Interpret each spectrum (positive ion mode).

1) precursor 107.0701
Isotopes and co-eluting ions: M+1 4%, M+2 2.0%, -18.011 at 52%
63.0442; 5 C2H7O2+ (C2H4O lost) | 65.0387; 3 | 66.0339; 45 | 79.0542; 11 |
80.0494; 6 | 89.0597; 100 C4H9O2+ (H2O lost) | 91.0541; 29 | 105.0699; 12
[M+H]+ of C4H10O3, probably Diethylene glycol, OCCOCCO. Class: Organooxygen compounds. (p = 0.77). Eluted at 546 s.
Ranked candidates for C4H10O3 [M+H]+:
- Diethylene glycol, OCCOCCO: 0.77
- not listed: 0.23

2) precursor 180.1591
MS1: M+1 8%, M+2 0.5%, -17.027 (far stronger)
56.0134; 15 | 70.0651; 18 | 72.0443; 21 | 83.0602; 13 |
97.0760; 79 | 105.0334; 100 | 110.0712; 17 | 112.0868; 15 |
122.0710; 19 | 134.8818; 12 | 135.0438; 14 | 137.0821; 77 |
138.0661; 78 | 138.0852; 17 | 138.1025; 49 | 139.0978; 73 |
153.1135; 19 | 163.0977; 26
No formula scored well. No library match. Eluted at 566 s.

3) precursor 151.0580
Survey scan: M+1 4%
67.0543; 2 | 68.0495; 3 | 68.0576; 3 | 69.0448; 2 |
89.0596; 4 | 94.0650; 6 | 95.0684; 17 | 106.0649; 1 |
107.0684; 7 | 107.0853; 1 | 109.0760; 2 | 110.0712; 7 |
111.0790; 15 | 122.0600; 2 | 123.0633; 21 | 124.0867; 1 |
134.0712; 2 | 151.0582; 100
Ion formula probably C8H8NO2+. What was isolated is the M+1 isotope of that ion. Eluted at 576 s.

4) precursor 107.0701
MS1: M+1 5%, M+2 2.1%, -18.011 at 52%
63.0442; 5 C2H7O2+ (C2H4O lost) | 66.0338; 30 | 79.0542; 12 | 80.0494; 4 |
89.0596; 100 C4H9O2+ (H2O lost) | 91.0541; 37 | 105.0699; 16
[M+H]+ of C4H10O3, probably Diethylene glycol, OCCOCCO. (p = 0.76). Eluted at 583 s.
Ranked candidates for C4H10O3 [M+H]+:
- Diethylene glycol, OCCOCCO: 0.76
- not listed: 0.24

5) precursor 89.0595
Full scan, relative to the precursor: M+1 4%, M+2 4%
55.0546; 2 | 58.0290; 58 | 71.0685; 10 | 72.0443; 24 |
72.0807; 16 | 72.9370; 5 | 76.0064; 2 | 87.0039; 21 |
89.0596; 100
Ion formula probably C4H9O2+. This spectrum alone may not be enough to confirm it. Eluted at 592 s.

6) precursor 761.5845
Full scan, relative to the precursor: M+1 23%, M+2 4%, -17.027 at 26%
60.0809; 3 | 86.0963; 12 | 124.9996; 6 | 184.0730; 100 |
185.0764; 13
Probably PC 34:1, C42H82NO8P, as [M+H]+. What was isolated is the M+1 isotope of that ion. (p = 0.87). Eluted at 592 s.

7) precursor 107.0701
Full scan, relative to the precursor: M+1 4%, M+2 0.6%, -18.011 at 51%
63.0442; 5 C2H7O2+ (C2H4O lost) | 66.0338; 12 | 79.0541; 6 | 89.0596; 100 C4H9O2+ (H2O lost) |
91.0542; 5 | 105.0698; 4
Ion formula C4H11O3+; adduct and structure open. A better scan would help confirm this. (p = 0.98). Eluted at 603 s.
Ranked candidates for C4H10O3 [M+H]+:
- Diethylene glycol, OCCOCCO: 0.19
- 1,2,4-Butanetriol, OCCC(O)CO: 0.06
- 3-methoxypropane-1,2-diol, COCC(O)CO: 0.03
- not listed: 0.72

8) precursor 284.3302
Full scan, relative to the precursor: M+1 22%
57.0701; 1 C4H9+ | 60.0810; 4 C3H10N+ | 284.3304; 100 C19H42N+ (precursor)
C19H42N+; most likely C19H42N as [M]+. No structure assigned. Class: Organonitrogen compounds. (p = 0.99). Eluted at 607 s.
Ranked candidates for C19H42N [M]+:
- cetrimonium, CCCCCCCCCCCCCCCC[N+](C)(C)C: 0.17
- not listed: 0.83

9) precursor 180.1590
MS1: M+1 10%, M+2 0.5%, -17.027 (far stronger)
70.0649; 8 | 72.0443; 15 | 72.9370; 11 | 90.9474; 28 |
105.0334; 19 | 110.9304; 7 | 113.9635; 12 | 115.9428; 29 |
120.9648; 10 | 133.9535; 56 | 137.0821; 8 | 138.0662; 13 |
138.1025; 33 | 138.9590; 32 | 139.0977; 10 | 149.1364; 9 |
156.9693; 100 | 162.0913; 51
No formula scored well. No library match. Eluted at 612 s.

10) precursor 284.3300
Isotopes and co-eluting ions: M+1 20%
57.0701; 1 C4H9+ | 60.0810; 4 C3H10N+ | 284.3304; 100 C19H42N+ (precursor)
C19H42N+; most likely C19H42N as [M]+. No structure assigned. (p = 0.99). Eluted at 614 s.
Ranked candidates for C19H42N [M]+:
- cetrimonium, CCCCCCCCCCCCCCCC[N+](C)(C)C: 0.17
- not listed: 0.83

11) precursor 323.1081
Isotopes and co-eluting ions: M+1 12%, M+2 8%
56.0497; 20 C3H6N+ | 61.0108; 18 C2H5S+ | 69.0447; 3 | 98.0599; 20 C5H8NO+ |
102.0548; 4 C4H8NO2+ | 104.0527; 100 C4H10NS+ | 133.0316; 28 C5H9O2S+ (C7H14N2O2S lost) | 146.0632; 29 C6H12NOS+ (C6H11NO3S lost) |
150.0582; 36 C5H12NO2S+ (C7H11NO2S lost) | 155.9740; 7 | 173.9846; 5 C5H4NO4S+ (C7H19NS lost)
[M+H]+ of C12H22N2O4S2; probably CSCCC(NC(=O)C(CCSC)NC(C)=O)C(=O)O or a near isomer. (p = 0.77). Eluted at 618 s.
Ranked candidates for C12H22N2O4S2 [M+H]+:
- CSCCC(NC(=O)C(CCSC)NC(C)=O)C(=O)O: 0.77
- not listed: 0.23

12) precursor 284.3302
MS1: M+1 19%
57.0701; 1 C4H9+ | 60.0810; 4 C3H10N+ | 284.3304; 100 C19H42N+ (precursor)
C19H42N+; most likely C19H42N as [M]+. No structure assigned. (p = 0.99). Eluted at 621 s.
Ranked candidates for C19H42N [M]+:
- cetrimonium, CCCCCCCCCCCCCCCC[N+](C)(C)C: 0.17
- not listed: 0.83

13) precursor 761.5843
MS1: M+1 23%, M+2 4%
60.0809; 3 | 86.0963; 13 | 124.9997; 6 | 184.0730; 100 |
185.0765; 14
Probably PC 34:1, C42H82NO8P, as [M+H]+. What was isolated is the M+1 isotope of that ion. (p = 0.87). Eluted at 626 s.

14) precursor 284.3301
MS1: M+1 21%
57.0701; 1 C4H9+ | 60.0810; 4 C3H10N+ | 284.3304; 100 C19H42N+ (precursor)
C19H42N+; most likely C19H42N as [M]+. No structure assigned. (p = 0.99). Eluted at 628 s.
Ranked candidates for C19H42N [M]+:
- cetrimonium, CCCCCCCCCCCCCCCC[N+](C)(C)C: 0.17
- not listed: 0.83

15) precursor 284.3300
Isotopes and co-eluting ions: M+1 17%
57.0701; 1 C4H9+ | 60.0809; 4 C3H10N+ | 284.3303; 100 C19H42N+ (precursor)
C19H42N+; most likely C19H42N as [M]+. No structure assigned. Class: Organonitrogen compounds. (p = 0.99). Eluted at 637 s.
Ranked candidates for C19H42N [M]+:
- cetrimonium, CCCCCCCCCCCCCCCC[N+](C)(C)C: 0.17
- not listed: 0.83

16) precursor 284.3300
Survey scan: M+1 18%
57.0701; 1 C4H9+ | 60.0810; 4 C3H10N+ | 284.3304; 100 C19H42N+ (precursor)
C19H42N+; most likely C19H42N as [M]+. No structure assigned. Class: Organonitrogen compounds. (p = 0.99). Eluted at 644 s.
Ranked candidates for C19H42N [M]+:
- cetrimonium, CCCCCCCCCCCCCCCC[N+](C)(C)C: 0.17
- not listed: 0.83

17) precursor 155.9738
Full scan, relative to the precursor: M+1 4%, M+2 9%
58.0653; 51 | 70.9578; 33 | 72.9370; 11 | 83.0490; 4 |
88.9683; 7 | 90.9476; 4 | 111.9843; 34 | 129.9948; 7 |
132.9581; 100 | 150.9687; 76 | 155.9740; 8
Likely inorganic or metal-containing ion. (p = 0.80). Eluted at 648 s.

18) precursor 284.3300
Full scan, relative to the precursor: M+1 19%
57.0701; 1 C4H9+ | 60.0810; 4 C3H10N+ | 284.3304; 100 C19H42N+ (precursor)
C19H42N+; most likely C19H42N as [M]+. No structure assigned. (p = 0.99). Eluted at 652 s.
Ranked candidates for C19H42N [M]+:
- cetrimonium, CCCCCCCCCCCCCCCC[N+](C)(C)C: 0.17
- not listed: 0.83

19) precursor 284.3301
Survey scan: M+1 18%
57.0701; 1 C4H9+ | 60.0810; 4 C3H10N+ | 284.3304; 100 C19H42N+ (precursor)
C19H42N+; most likely C19H42N as [M]+. No structure assigned. Class: Organonitrogen compounds. (p = 0.99). Eluted at 659 s.
Ranked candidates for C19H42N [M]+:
- cetrimonium, CCCCCCCCCCCCCCCC[N+](C)(C)C: 0.17
- not listed: 0.83

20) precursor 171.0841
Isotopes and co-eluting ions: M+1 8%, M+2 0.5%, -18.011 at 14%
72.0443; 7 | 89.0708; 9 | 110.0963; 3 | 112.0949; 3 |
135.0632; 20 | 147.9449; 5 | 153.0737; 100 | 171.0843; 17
Ion formula C8H12NO3+; adduct and structure open. What was isolated is the M+1 isotope of that ion. Eluted at 664 s.

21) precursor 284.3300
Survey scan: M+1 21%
57.0701; 1 C4H9+ | 60.0809; 4 C3H10N+ | 284.3303; 100 C19H42N+ (precursor)
C19H42N+; most likely C19H42N as [M]+. No structure assigned. Class: Organonitrogen compounds. (p = 0.99). Eluted at 666 s.
Ranked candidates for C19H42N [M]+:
- cetrimonium, CCCCCCCCCCCCCCCC[N+](C)(C)C: 0.17
- not listed: 0.83

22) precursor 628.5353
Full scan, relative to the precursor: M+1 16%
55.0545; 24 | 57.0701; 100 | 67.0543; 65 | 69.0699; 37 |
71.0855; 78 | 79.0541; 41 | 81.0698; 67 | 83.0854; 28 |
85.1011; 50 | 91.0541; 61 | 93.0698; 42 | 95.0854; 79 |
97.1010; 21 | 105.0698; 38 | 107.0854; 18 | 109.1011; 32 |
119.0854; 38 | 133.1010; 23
By mass alone: 133.1010 C10H13+, 119.0854 C9H11+, 109.1011 C8H13+, 107.0854 C8H11+, 105.0698 C8H9+, 97.1010 C7H13+, 95.0854 C7H11+, 93.0698 C7H9+, 91.0541 C7H7+, 85.1011 C6H13+, 83.0854 C6H11+, 81.0698 C6H9+, 79.0541 C6H7+, 71.0855 C5H11+, 69.0699 C5H9+, 67.0543 C5H7+, 57.0701 C4H9+, 55.0545 C4H7+. Possible markers: 91.0541 (benzyl or tropylium). No formula scored well. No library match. Eluted at 666 s.

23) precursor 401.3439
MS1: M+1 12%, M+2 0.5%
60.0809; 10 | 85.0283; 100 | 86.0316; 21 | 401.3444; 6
Ion formula C23H46NO4+; adduct and structure open. What was isolated is the M+1 isotope of that ion. (p = 0.97). Eluted at 668 s.

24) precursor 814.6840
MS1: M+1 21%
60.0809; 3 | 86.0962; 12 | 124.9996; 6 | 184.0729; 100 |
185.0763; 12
[M+H]+ of SM 42:2;O2, C47H93N2O6P. What was isolated is the M+1 isotope of that ion. (p = 0.93). Eluted at 669 s.

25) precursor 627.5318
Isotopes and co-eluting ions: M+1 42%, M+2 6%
55.0545; 24 C4H7+ | 57.0701; 100 C4H9+ | 67.0543; 70 C5H7+ | 69.0699; 41 C5H9+ |
71.0855; 85 C5H11+ | 79.0541; 48 C6H7+ | 81.0698; 72 C6H9+ | 83.0854; 30 C6H11+ |
85.1011; 56 C6H13+ | 91.0541; 70 C7H7+ | 93.0698; 48 C7H9+ | 95.0854; 94 C7H11+ |
97.1011; 24 C7H13+ | 105.0698; 41 C8H9+ | 107.0854; 21 C8H11+ | 109.1011; 36 C8H13+ |
119.0854; 46 C9H11+ | 133.1010; 29 C10H13+
Ion formula probably C41H71O4+. (p = 0.51). Eluted at 670 s.

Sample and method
Organism or sample type: Mus musculus
MS platform: Thermo Exactive Plus Orbitrap
Sample: material: bone marrow-derived macrophages; treatment: cystine starvation plus LPS; time: 9 h; genotype: wild type; method: HILIC, positive mode; chromatography: HILIC; XBridge BEH Amide (150 x 2.1mm, 2.5um)
Title: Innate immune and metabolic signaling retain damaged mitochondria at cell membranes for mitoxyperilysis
